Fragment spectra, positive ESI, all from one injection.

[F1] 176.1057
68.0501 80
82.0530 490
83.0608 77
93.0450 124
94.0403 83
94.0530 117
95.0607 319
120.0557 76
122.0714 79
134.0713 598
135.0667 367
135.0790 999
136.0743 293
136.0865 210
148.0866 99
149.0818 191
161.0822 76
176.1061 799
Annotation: Low-mass fragments fit 148.0866 C8H10N3+, 135.0667 C6H7N4+, 134.0713 C7H8N3+. No formula scored well. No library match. Observed at 12.0 min.

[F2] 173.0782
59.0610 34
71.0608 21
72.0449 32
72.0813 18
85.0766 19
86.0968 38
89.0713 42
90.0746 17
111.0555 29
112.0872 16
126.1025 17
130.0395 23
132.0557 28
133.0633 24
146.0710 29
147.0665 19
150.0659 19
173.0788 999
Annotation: Low-mass fragments fit 112.0872 C5H10N3+, 111.0555 C5H7N2O+, 71.0608 C3H7N2+. No formula scored well. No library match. Observed at 12.0 min.

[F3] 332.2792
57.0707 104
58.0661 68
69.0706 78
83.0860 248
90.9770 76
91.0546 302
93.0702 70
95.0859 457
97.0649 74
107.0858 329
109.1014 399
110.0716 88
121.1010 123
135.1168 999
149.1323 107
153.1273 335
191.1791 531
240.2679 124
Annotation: Fragment formulas: 153.1273 C10H17O+, 135.1168 C10H15+, 109.1014 C8H13+, 95.0859 C7H11+. Ion C18H38NO4+, likely [M+NH4]+ of C18H34O4; structure open. Observed at 11.9 min.
Structure candidates for C18H34O4 [M+NH4]+, most likely first: CC(C)CC(C)(C#CC(C)(CC(C)C)OCCO)OCCO, p=0.18; other, p=0.82

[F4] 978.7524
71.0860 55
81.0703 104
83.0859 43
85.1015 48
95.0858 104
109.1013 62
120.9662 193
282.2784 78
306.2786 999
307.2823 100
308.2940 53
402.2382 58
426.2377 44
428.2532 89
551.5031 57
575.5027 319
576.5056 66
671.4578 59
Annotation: Low-mass fragments fit 109.1013 C8H13+, 95.0858 C7H11+, 81.0703 C6H9+. No formula scored well. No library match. Observed at 12.0 min.

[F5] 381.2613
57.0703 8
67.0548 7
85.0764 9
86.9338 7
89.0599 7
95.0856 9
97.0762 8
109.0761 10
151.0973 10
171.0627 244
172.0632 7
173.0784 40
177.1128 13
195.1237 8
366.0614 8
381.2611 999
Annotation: Tentative composition C20H38NaO5+. Observed at 11.9 min.

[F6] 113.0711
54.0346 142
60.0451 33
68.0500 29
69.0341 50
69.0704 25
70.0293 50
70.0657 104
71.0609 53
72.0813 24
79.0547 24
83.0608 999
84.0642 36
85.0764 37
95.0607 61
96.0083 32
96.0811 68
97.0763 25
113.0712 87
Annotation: Mass differences fit CH2O to 83.0608, HNCO to 70.0657. Main product ions: 83.0608 C4H7N2+, 54.0346 C3H4N+. Ion C5H9N2O+, likely [M+H]+ of C5H8N2O; structure open. Observed at 11.9 min.

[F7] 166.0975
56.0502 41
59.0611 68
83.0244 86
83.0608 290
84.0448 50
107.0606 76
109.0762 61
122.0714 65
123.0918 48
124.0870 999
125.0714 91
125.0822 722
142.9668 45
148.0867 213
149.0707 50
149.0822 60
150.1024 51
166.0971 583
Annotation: Mass differences fit H2O to 148.0867, C2H2O to 124.0870. Fragment formulas: 148.0867 C8H10N3+, 124.0870 C6H10N3+, 83.0608 C4H7N2+. Ion C8H12N3O+, likely [M+H]+ of C8H11N3O; structure open. Observed at 12.0 min.
Structure candidates for C8H11N3O [M+H]+, most likely first: N-(2,5-dimethylpyrimidin-4-yl)acetamide, CC(=O)Nc1nc(C)ncc1C (in silico), p=0.09; CC(=O)Nc1cnc(C)nc1C (in silico), p=0.04; CC(=O)Nc1nc(C)cnc1C (in silico), p=0.04; other, p=0.83

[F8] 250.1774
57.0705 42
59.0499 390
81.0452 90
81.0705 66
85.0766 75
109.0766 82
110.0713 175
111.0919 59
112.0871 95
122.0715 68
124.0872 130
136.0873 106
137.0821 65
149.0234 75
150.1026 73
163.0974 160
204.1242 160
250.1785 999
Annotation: Low-mass fragments fit 85.0766 C4H9N2+, 81.0705 C6H9+, 59.0499 C3H7O+. No formula scored well. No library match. Observed at 12.0 min.

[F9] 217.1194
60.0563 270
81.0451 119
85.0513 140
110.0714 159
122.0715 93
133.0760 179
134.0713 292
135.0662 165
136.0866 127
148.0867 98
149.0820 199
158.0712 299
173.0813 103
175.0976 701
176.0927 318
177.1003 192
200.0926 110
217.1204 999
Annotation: Mass differences fit NH3 to 200.0926. Tentative composition C10H13N6+. A better scan would help confirm this. Observed at 11.9 min.

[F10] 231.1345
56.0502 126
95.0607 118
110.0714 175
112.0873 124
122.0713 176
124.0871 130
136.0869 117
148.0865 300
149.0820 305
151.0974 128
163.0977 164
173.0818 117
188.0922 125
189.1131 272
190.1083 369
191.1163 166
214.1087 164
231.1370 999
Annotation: Mass differences fit NH3 to 214.1087. Tentative composition C11H15N6+. This ion alone may not settle the call. Observed at 11.9 min.

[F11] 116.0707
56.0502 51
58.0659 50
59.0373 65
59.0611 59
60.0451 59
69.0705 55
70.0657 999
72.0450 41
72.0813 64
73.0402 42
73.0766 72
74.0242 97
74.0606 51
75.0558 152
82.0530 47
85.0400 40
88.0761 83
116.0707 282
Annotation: Mass differences fit CH2O2 to 70.0657. Peaks explained: 88.0761 C4H10NO+, 74.0242 C2H4NO2+, 70.0657 C4H8N+. Tentatively Proline, O=C(O)C1CCCN1 (C5H9NO2, [M+H]+). Observed at 11.9 min.
Structure candidates for C5H9NO2 [M+H]+, most likely first: Proline, O=C(O)C1CCCN1, p=0.64; 2-(prop-1-enylamino)acetic acid, CC=CNCC(=O)O, p=0.05; other, p=0.31

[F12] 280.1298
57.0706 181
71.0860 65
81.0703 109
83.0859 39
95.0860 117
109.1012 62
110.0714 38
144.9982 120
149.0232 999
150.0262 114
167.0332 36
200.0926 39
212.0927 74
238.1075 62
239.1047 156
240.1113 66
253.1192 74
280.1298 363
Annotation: Low-mass fragments fit 95.0860 C7H11+, 81.0703 C6H9+, 57.0706 C4H9+. Ranked ion formulas (unconfirmed): C13H18N3O4+ (score 0.09, explains 82%). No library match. Observed at 11.9 min.

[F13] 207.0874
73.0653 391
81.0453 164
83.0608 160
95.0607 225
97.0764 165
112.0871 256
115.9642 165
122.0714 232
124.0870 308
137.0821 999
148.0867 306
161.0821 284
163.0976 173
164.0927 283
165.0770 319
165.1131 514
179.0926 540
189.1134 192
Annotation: Mass differences fit CO to 179.0926, C2H2O to 165.0770, CO2 to 163.0976, CH2O2 to 161.0821. Main product ions: 179.0926 C8H11N4O+, 165.0770 C7H9N4O+, 137.0821 C6H9N4+. Tentative composition C9H11N4O2+. Observed at 11.9 min.

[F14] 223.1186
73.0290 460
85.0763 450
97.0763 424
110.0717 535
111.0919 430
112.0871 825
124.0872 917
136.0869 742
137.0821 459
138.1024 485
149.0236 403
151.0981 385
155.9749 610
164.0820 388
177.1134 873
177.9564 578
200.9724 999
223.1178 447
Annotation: Mass differences fit CH2O2 to 177.1134. Low-mass fragments fit 136.0869 C7H10N3+, 124.0872 C6H10N3+, 112.0871 C5H10N3+. No formula scored well. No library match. Observed at 12.0 min.

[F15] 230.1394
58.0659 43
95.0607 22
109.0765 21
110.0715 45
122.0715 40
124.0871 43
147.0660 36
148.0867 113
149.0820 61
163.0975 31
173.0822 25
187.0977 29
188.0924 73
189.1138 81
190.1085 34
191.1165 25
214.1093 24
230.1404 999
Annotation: Mass differences fit C3H6 to 188.0924. Tentative composition C12H16N5+. This ion alone may not settle the call. Observed at 12.0 min.

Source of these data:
Instrument: Q Exactive
Study design: Surfaces in office, research and teaching buildings were swabbed to profile the chemical makeup of the built environment. The design compares building types and surface materials, with blanks, pooled QC and standards as controls.
Run type: standard
Method: C18 positive ESI Q Exactive Plus
Project: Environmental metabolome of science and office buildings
